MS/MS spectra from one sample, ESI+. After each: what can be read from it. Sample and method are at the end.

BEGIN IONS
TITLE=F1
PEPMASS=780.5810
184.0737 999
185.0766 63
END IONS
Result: Ion formula probably C43H84NNaO7P+. This ion alone may not settle the call. tR 552 s.

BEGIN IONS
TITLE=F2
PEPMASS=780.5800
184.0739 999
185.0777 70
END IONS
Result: Ion formula probably C43H84NNaO7P+. This ion alone may not settle the call. tR 544 s.

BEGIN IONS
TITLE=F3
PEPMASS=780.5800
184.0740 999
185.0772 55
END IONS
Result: Ion formula probably C43H84NNaO7P+. This ion alone may not settle the call. tR 547 s.

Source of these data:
Organism: Camellia sinensis
Study design: Interlaboratory comparison of untargeted mass spectrometry data on green tea samples. Tea samples were each analysed in triplicate to assess sources of variability between labs and instruments.
Material: green tea
Title: Interlaboratory Comparison of Untargeted Mass Spectrometry Data Uncovers Underlying Causes for Variability
Repository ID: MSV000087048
